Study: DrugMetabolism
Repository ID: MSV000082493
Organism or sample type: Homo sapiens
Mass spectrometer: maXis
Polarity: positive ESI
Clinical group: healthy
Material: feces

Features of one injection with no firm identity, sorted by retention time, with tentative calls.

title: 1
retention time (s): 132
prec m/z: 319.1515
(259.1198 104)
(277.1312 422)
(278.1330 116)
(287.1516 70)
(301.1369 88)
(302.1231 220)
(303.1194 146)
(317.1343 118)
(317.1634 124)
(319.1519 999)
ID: Ion formula probably C18H23O5+. This spectrum alone may not be enough to confirm it.

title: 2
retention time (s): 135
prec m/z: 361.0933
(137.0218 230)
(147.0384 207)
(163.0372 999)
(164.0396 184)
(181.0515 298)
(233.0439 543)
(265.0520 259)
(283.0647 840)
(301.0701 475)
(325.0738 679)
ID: Ion formula probably C18H17O8+. This scan alone may not settle the call.

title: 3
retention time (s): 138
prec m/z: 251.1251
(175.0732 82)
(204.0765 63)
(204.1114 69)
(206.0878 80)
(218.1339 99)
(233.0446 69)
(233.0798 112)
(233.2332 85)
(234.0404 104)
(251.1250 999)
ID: Ion formula probably C14H19O4+. Possibly formed in the source.

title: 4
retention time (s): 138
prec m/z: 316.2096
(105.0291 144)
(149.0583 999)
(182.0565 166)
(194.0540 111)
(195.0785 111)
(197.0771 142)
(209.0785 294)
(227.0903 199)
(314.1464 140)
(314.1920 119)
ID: Ion formula probably C16H30NO5+. This scan alone may not settle the call. Some main peaks are unassigned, so the spectrum may be mixed.

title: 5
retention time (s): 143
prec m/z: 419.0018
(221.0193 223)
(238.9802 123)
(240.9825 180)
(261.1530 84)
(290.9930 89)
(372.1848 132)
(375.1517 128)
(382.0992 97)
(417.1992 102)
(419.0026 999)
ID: Ion formula probably C12H19Cl3NaO8+. This scan alone may not settle the call.

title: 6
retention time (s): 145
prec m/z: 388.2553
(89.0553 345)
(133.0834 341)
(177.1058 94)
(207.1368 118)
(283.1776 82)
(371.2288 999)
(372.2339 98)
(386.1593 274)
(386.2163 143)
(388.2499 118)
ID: Likely Octaethylene glycol, OCCOCCOCCOCCOCCOCCOCCOCCO (C16H34O9, [M+NH4]+). This scan alone may not settle the call. Confidence 0.84.
Assigned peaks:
m/z 388.2499 precursor
m/z 371.2288 C16H35O9+
m/z 207.1368 C13H19O2+
Chance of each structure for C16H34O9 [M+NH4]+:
Octaethylene glycol, OCCOCCOCCOCCOCCOCCOCCOCCO 84%
other 16%

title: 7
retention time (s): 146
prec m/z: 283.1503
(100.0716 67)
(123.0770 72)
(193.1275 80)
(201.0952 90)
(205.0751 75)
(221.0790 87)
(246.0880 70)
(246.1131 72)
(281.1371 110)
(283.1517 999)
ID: Ion formula probably C13H24NaO5+. This scan alone may not settle the call.

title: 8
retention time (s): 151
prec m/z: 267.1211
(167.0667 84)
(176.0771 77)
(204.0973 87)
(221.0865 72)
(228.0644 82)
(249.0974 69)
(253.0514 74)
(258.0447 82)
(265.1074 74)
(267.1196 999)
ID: Composition C14H19O5+; not identified further. This scan alone may not settle the call.
